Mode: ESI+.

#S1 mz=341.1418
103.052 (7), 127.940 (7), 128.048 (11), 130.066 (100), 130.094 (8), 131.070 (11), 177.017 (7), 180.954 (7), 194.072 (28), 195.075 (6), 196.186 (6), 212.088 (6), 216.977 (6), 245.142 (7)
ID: [M+H]+ of C20H21ClN2O; best candidate, uncertain: OC1(c2ccc(Cl)cc2)CCN(Cc2c[nH]c3ccccc23)CC1. Class: Piperidines. Confidence 0.62. RT 239 s.
Peak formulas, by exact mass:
  103.052 = C8H7+
  128.048 = C9H6N+
  130.066 = C9H8N+
  194.072 = C11H13ClN+
Candidates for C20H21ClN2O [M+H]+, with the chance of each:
  OC1(c2ccc(Cl)cc2)CCN(Cc2c[nH]c3ccccc23)CC1 0.62
  3-(4-chlorophenyl)-1-(1H-indol-3-ylmethyl)piperidin-3-ol, OC1(c2ccc(Cl)cc2)CCCN(Cc2c[nH]c3ccccc23)C1 0.11
  4-(2-chlorophenyl)-1-(1H-indol-3-ylmethyl)piperidin-4-ol, OC1(c2ccccc2Cl)CCN(Cc2c[nH]c3ccccc23)CC1 0.10
  4-(3-chlorophenyl)-1-(1H-indol-3-ylmethyl)piperidin-4-ol, OC1(c2cccc(Cl)c2)CCN(Cc2c[nH]c3ccccc23)CC1 0.05
  something else 0.12

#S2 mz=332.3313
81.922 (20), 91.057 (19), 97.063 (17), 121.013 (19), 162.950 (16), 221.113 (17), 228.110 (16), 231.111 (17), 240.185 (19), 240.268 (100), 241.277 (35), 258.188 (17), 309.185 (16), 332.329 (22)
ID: [M]+ of C23H42N; a weak lead is Benzyl-dimethyl-tetradecylammonium, CCCCCCCCCCCCCC[N+](C)(C)Cc1ccccc1 or something close to it. Some main peaks are unassigned, so the spectrum may be mixed. RT 353 s.

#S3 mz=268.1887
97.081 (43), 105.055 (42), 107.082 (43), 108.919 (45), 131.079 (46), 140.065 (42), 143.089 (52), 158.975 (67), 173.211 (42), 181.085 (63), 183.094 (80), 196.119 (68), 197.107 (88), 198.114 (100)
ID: Ion formula probably C15H26NO3+. This scan alone may not settle the call. Some main peaks are unassigned, so the spectrum may be mixed. RT 279 s.

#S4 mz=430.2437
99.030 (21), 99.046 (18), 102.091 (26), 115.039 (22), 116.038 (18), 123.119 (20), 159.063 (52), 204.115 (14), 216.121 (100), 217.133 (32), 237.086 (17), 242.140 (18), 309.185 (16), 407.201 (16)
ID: [M+H]+ of C21H35NO8, probably COC(=O)CCC(=O)OCCN1C(C)(C)CC(OC(=O)CCC(=O)OC)CC1(C)C. This scan alone may not settle the call. Confidence 0.72. RT 208 s.
Peak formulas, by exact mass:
  102.091 = C5H12NO+
  115.039 = C5H7O3+ (*C(=O)CCC(=O)OC)
  159.063 = C7H11O4+ (*CCOC(=O)CCC(=O)OC)
  216.121 = C10H18NO4+
  242.140 = C12H20NO4+
Candidates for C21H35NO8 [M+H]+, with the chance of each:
  COC(=O)CCC(=O)OCCN1C(C)(C)CC(OC(=O)CCC(=O)OC)CC1(C)C 0.72
  something else 0.28

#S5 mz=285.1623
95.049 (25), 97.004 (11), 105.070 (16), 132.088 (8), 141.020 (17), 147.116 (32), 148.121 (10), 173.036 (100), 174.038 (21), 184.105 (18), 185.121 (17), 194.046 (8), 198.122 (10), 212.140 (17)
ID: Likely formula C15H25O3P ([M+H]+, ion C15H26O3P+). Class: Benzene and substituted derivatives. This scan alone may not settle the call. Confidence 0.91. RT 352 s.
Peak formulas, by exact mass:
  97.004 = CH6O3P+
  105.070 = C8H9+
  147.116 = C11H15+
  173.036 = C7H10O3P+

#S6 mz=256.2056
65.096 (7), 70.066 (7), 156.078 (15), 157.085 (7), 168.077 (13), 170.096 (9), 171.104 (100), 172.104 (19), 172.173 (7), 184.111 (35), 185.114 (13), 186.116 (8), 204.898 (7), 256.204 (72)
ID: Likely formula C18H25N ([M+H]+, ion C18H26N+). Confidence 0.82. RT 333 s.
Peak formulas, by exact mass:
  70.066 = C4H8N+
  170.096 = C12H12N+
  184.111 = C13H14N+
  256.204 = C18H26N+ precursor
Candidates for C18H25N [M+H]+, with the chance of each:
  3,5-diethyl-1-phenyl-2-propyl-2H-pyridine, CCCC1C(CC)=CC(CC)=CN1c1ccccc1 0.13
  3-heptyl-2,4-dimethylquinoline, CCCCCCCc1c(C)nc2ccccc2c1C 0.11
  something else 0.76

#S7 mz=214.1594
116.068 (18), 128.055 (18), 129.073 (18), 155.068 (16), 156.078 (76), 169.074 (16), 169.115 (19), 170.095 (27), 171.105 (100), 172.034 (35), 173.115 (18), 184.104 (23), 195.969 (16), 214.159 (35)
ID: Ion formula probably C15H20N+. Some main peaks are unassigned, so the spectrum may be mixed. RT 270 s.

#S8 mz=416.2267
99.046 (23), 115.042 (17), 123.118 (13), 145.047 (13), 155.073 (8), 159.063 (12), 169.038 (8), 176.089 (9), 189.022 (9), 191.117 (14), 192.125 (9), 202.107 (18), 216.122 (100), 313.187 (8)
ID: Likely formula C20H33NO8 ([M+H]+, ion C20H34NO8+). This scan alone may not settle the call. Confidence 0.90. RT 192 s.
Peak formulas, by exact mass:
  123.118 = C9H15+
  159.063 = C7H11O4+
  202.107 = C9H16NO4+
  216.122 = C10H18NO4+
Candidates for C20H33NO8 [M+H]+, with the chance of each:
  COC(=O)CCC(=O)OCCN1C(C)(C)CC(OC(=O)CCC(=O)O)CC1(C)C (in silico) 0.14
  something else 0.86

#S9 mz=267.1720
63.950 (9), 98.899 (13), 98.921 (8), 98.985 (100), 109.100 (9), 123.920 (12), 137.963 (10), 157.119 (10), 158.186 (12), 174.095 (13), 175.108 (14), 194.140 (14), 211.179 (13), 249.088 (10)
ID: Ion formula probably C12H28O4P+. Confidence 0.59. RT 343 s.
Peak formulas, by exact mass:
  98.985 = H4O4P+
  109.100 = C8H13+

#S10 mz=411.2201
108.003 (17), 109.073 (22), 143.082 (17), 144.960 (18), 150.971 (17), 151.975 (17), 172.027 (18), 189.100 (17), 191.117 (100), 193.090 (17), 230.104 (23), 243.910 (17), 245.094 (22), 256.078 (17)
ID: [M+H]+ of C23H27FN4O2; best candidate, uncertain: Risperidone, Cc1nc2n(c(=O)c1CCN1CCC(c3noc4cc(F)ccc34)CC1)CCCC2. Confidence 0.62. RT 225 s.
Peak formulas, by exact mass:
  143.082 = C6H11N2O2+
  189.100 = C11H13N2O+
  256.078 = C15H11FNO2+
Candidates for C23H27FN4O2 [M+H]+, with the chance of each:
  Risperidone, Cc1nc2n(c(=O)c1CCN1CCC(c3noc4cc(F)ccc34)CC1)CCCC2 0.62
  Cc1nc2n(c(=O)c1CCN1CCC(c3noc4ccc(F)cc34)CC1)CCCC2 0.05
  something else 0.33

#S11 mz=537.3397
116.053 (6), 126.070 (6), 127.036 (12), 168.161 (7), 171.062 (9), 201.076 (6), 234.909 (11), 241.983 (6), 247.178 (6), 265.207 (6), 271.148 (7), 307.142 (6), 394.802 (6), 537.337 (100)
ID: Ion formula probably C28H50NaO8+. This scan alone may not settle the call. RT 354 s.

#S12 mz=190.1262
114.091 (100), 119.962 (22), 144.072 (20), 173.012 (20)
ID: Likely formula C9H19NOS ([M+H]+, ion C9H20NOS+). Confidence 0.76. RT 143 s.
Peak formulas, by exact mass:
  114.091 = C6H12NO+
Candidates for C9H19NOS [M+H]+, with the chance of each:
  EPTC, CCCN(CCC)C(=O)SCC 0.25
  something else 0.75

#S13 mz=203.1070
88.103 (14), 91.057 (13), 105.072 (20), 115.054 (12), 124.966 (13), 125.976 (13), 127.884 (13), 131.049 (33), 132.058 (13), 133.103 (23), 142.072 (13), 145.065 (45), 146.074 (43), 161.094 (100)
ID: Ion formula probably C13H15O2+. Some main peaks are unassigned, so the spectrum may be mixed. RT 360 s.

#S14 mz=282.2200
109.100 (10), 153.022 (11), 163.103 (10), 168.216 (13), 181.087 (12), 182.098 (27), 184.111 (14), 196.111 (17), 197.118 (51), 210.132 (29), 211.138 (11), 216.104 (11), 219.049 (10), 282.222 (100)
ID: Ion formula probably C20H28N+. RT 290 s.

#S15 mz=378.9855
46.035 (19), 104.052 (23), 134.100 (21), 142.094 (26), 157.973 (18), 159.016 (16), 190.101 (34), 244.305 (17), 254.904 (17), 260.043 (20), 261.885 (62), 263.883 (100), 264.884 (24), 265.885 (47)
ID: Reads as inorganic or metal-containing ion. This scan alone may not settle the call. Confidence 0.67. RT 209 s.

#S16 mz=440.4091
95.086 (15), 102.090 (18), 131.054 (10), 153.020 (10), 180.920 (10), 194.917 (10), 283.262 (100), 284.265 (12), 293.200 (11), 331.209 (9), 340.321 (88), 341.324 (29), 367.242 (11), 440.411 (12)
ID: Likely formula C27H53NO3 ([M+H]+, ion C27H54NO3+). Class: Fatty Acyls. This scan alone may not settle the call. Confidence 0.90. RT 361 s.
Peak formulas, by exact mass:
  95.086 = C7H11+
  102.090 = C5H12NO+
  283.262 = C18H35O2+
  340.321 = C21H42NO2+
  440.411 = C27H54NO3+ precursor
Candidates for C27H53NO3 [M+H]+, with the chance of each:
  CCCCCCCCCCCCCCCC(=O)OCCN1C(C)(C)CC(O)CC1(C)C (in silico) 0.19
  something else 0.81

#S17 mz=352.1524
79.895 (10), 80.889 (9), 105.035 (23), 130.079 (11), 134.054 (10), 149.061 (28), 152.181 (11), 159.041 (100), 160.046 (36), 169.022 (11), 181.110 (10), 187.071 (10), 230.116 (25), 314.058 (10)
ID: [M+H]+ of C19H20F3NO2; best candidate, uncertain: benfluorex, CC(Cc1cccc(C(F)(F)F)c1)NCCOC(=O)c1ccccc1. Class: Benzene and substituted derivatives. Confidence 0.62. RT 262 s.
Peak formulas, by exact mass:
  149.061 = C9H9O2+
  159.041 = C8H6F3+
  187.071 = C10H10F3+
Candidates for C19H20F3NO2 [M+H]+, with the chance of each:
  benfluorex, CC(Cc1cccc(C(F)(F)F)c1)NCCOC(=O)c1ccccc1 0.62
  CC(Cc1ccc(C(F)(F)F)cc1)NCCOC(=O)c1ccccc1 0.08
  something else 0.30

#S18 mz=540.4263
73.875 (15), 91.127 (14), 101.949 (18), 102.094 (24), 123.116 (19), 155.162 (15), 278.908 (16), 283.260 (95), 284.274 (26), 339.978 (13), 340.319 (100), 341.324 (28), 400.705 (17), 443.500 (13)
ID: Ion formula probably C31H58NO6+. RT 367 s.

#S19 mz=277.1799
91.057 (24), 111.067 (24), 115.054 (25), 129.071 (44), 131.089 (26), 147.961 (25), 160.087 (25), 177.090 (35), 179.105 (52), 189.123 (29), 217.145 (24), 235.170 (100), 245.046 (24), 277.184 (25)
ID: Ion formula probably C17H25O3+. Some main peaks are unassigned, so the spectrum may be mixed. RT 360 s.

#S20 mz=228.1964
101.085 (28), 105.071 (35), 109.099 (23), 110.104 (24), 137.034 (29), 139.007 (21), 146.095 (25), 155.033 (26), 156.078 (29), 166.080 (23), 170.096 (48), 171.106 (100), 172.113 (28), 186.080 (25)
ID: Ion formula probably C13H26NO2+. Some main peaks are unassigned, so the spectrum may be mixed. RT 279 s.

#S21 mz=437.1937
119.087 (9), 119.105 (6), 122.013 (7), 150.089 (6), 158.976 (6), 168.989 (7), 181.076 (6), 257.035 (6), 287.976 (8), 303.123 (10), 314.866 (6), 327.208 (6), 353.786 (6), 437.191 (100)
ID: Ion formula probably C24H30NaO6+. Another ion of the same compound would help confirm this. RT 314 s.

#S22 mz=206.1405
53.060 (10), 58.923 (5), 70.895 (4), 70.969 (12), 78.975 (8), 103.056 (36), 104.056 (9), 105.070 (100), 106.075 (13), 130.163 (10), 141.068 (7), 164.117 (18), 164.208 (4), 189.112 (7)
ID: [M+H]+ of C10H15N5; a weak lead is Phenformin, N=C(N)N=C(N)NCCc1ccccc1 or something close to it. Confidence 0.67. RT 155 s.
Peak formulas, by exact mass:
  164.117 = C9H14N3+
  189.112 = C10H13N4+
Candidates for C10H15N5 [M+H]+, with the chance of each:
  Phenformin, N=C(N)N=C(N)NCCc1ccccc1 0.44
  something else 0.56

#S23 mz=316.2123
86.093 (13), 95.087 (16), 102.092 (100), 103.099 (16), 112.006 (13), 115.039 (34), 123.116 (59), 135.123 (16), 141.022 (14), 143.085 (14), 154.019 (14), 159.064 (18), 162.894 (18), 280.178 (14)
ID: Ion formula probably C16H30NO5+. This scan alone may not settle the call. Confidence 0.76. RT 181 s.
Peak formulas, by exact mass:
  95.087 = C7H11+
  102.092 = C5H12NO+
  115.039 = C5H7O3+
  123.116 = C9H15+
  143.085 = C11H11+
  159.064 = C7H11O4+
Candidates, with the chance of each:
  COC(=O)CCC(=O)OCCN1C(C)(C)CC(O)CC1(C)C as [M+H]+ 0.10
  CCC=CC[N+](C)(CCOC)CCOC(=O)CCC(=O)OC as [M]+ 0.05
  COC(=O)CCC(=O)OCCN1C(C)(C)CCC(O)C1(C)C as [M+H]+ 0.03
  something else 0.82

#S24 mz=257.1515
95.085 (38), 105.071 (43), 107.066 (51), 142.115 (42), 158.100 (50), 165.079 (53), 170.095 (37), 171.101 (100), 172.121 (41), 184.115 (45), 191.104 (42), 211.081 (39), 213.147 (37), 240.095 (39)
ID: Ion formula probably C15H22NaO2+. Another ion of the same compound would help confirm this. Some main peaks are unassigned, so the spectrum may be mixed. RT 350 s.

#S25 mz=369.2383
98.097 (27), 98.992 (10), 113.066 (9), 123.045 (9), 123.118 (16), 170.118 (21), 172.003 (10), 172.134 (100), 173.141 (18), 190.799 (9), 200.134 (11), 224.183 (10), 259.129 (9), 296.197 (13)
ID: [M+H]+ of C19H32N2O5; a weak lead is Perindopril, CCCC(NC(C)C(=O)N1C(C(=O)O)CC2CCCCC21)C(=O)OCC or something close to it. Class: Carboxylic acids and derivatives. Confidence 0.62. RT 201 s.
Peak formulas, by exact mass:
  98.097 = C6H12N+
  123.045 = C7H7O2+
  123.118 = C9H15+
  170.118 = C9H16NO2+
  172.134 = C9H18NO2+
  259.129 = C11H19N2O5+
Candidates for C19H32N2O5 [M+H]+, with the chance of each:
  Perindopril, CCCC(NC(C)C(=O)N1C(C(=O)O)CC2CCCCC21)C(=O)OCC 0.62
  something else 0.38

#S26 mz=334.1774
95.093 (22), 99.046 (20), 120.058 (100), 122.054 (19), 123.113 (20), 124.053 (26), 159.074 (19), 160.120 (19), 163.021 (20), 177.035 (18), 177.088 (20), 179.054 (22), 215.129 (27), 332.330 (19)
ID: The ion is C20H25NNaO2+. Another ion of the same compound would help confirm this. Some main peaks are unassigned, so the spectrum may be mixed. RT 194 s.

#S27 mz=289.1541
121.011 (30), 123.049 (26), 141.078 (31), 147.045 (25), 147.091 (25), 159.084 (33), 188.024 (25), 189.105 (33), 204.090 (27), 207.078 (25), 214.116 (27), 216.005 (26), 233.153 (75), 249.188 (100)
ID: Ion formula probably C12H27NaO4P+. Another ion of the same compound would help confirm this. Some main peaks are unassigned, so the spectrum may be mixed. RT 344 s.

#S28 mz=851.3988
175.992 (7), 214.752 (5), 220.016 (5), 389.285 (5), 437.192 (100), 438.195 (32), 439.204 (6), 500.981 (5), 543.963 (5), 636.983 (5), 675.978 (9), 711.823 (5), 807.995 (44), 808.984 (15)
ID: Ion formula probably C48H60NaO12+. This scan alone may not settle the call. Confidence 0.77. RT 314 s.

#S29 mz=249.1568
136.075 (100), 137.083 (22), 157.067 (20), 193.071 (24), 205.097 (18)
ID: Ion formula probably C12H22N2NaO2+. Another ion of the same compound would help confirm this. Confidence 0.56. RT 146 s.
Peak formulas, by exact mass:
  136.075 = C8H10NO+

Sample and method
MS platform: maXis
Run details: extract: methanol; dose: 10 µM; run type: standard
Data set: NIH Pharmacologically Active Library
MassIVE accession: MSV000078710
